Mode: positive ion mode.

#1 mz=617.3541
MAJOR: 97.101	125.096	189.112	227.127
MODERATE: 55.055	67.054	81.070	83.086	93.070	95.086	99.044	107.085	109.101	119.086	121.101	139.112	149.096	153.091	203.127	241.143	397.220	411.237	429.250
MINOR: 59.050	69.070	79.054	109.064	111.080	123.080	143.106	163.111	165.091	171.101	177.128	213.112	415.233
Best ion formula, uncertain: C31H53O12+. Retention 348 s.

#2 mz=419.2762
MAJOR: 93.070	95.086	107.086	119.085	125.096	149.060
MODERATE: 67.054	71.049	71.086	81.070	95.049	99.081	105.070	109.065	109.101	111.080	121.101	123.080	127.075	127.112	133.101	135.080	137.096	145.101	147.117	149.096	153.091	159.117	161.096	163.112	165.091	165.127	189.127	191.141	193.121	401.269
By mass alone: 119.085 C9H11+, 107.086 C8H11+, 95.086 C7H11+. Ranked ion formulas (unconfirmed): C23H40NaO5+ (93% of fragment height). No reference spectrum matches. Retention 350 s.

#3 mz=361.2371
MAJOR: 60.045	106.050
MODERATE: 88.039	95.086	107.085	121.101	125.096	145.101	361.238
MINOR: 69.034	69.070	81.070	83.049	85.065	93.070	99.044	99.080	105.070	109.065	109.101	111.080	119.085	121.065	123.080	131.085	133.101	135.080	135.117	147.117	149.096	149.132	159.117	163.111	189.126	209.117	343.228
The ion is C22H33O4+. A better scan would help confirm this. Some main peaks are unassigned, so the spectrum may be mixed. Retention 351 s.

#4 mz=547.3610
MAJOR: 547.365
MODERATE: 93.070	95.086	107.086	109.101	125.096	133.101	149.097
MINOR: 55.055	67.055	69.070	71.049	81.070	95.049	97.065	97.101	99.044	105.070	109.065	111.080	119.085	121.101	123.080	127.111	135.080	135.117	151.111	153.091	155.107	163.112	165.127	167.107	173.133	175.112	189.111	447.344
By mass alone: 109.101 C8H13+, 107.086 C8H11+, 95.086 C7H11+. Ranked ion formulas (unconfirmed): C32H51O7+ (91% of fragment height). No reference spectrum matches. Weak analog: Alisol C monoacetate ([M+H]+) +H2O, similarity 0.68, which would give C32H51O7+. Retention 352 s.

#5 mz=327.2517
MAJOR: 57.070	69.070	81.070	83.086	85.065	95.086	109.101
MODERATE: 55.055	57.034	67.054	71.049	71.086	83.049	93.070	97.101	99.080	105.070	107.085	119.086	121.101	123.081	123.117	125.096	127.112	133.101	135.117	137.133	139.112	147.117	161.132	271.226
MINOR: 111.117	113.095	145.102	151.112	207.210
Tentatively the lipid MG 16:1;O (C19H36O5, [M+H-H2O]+). Retention 353 s.

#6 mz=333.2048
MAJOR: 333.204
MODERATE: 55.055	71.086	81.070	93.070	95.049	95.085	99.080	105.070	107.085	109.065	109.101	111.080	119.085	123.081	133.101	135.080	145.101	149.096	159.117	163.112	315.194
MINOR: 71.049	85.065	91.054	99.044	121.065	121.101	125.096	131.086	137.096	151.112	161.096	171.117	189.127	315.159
Precursor loses H2O to 315.194. The ion is C20H29O4+. A better scan would help confirm this. Retention 354 s.

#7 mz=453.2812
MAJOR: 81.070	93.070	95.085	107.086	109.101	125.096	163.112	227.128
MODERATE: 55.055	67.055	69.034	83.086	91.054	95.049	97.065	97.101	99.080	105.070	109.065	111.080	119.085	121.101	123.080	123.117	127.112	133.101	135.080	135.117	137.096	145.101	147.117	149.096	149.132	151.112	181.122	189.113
By mass alone: 163.112 C11H15O+, 107.086 C8H11+, 81.070 C6H9+. Ranked ion formulas (unconfirmed): C23H42NaO7+ (100% of fragment height). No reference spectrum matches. Retention 355 s.

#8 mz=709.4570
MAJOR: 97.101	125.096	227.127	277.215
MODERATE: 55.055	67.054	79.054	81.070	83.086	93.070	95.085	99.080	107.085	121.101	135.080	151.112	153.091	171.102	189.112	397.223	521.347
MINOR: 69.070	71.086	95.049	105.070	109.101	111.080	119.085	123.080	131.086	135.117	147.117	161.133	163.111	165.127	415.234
By mass alone: 107.085 C8H11+, 97.101 C7H13+, 83.086 C6H11+. No formula scored well. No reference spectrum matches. Retention 358 s.

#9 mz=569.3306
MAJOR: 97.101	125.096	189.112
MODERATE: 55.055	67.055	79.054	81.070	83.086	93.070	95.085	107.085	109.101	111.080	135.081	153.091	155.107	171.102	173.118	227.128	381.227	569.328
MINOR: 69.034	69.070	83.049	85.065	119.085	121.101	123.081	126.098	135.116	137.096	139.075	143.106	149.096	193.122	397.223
By mass alone: 109.101 C8H13+, 97.101 C7H13+, 67.055 C5H7+. Ranked ion formulas (unconfirmed): C30H49O10+ (92% of fragment height). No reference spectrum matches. Retention 359 s.

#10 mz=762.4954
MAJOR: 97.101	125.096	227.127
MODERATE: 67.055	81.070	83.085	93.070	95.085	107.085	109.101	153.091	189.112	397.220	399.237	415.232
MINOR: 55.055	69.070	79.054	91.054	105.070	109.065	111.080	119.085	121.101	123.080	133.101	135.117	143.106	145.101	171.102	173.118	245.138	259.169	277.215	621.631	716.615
Ion C39H72NO13+, likely [M+NH4]+ of C39H68O13; structure open. Retention 360 s.

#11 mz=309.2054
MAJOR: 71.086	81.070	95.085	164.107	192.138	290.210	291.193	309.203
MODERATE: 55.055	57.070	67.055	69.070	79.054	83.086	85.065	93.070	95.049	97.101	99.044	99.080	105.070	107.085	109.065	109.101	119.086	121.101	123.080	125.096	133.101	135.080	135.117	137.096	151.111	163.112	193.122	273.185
Precursor loses 2 H2O to 273.185. By mass alone: 95.085 C7H11+, 81.070 C6H9+, 71.086 C5H11+. No formula scored well. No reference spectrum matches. Retention 368 s.

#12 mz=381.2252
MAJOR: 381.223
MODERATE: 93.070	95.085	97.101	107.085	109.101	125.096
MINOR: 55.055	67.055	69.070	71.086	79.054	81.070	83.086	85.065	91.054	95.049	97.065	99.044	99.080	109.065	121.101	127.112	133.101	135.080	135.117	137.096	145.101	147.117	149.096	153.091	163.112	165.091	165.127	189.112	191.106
By mass alone: 109.101 C8H13+, 107.085 C8H11+, 95.085 C7H11+. Ranked ion formulas (unconfirmed): C21H33O6+ (100% of fragment height). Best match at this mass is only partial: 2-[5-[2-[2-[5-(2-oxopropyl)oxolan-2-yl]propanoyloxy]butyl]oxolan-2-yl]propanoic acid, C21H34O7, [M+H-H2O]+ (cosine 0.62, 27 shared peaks). Retention 369 s.

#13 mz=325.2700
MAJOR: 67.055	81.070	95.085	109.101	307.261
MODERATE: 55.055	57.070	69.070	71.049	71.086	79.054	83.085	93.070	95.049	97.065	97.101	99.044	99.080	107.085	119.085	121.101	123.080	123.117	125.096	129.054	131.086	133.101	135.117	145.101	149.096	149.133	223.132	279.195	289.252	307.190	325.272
By mass alone: 109.101 C8H13+, 95.085 C7H11+, 81.070 C6H9+. Ranked ion formulas (unconfirmed): C18H38NaO3+ (92% of fragment height). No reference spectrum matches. Retention 373 s.

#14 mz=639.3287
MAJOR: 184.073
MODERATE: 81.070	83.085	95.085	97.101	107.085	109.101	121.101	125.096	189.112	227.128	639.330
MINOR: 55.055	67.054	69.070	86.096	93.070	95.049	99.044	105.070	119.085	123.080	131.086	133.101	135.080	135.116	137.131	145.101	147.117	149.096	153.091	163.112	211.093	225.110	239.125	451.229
By mass alone: 107.085 C8H11+, 97.101 C7H13+, 95.085 C7H11+. No formula scored well. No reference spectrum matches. Retention 374 s.

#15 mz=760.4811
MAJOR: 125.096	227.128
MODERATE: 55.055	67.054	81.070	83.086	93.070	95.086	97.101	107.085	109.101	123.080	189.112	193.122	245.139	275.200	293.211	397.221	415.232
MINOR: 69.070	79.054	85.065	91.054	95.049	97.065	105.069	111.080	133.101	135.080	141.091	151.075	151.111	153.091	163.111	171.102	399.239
Ion C39H70NO13+, likely [M+NH4]+ of C39H66O13; structure open. A better scan would help confirm this. Retention 374 s.

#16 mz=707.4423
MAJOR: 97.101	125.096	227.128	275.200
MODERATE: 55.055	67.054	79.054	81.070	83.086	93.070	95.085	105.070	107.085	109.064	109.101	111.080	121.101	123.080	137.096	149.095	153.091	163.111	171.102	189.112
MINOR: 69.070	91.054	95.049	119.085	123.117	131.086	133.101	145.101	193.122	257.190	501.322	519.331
By mass alone: 97.101 C7H13+, 95.085 C7H11+, 83.086 C6H11+. Ranked ion formulas (unconfirmed): C43H64O6P+ (97% of fragment height). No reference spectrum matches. Retention 374 s.

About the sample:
Sample origin: Homo sapiens
Instrument: Q Exactive
Material: stool
Treatment: sleep restriction/sleep loss
Time: visit 1
Extract: ethanol-water (9:1)
Method: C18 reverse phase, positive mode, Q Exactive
Title: ONR Primary - Stool
Tags: metabolomics, GNPS, Humans, Sleep
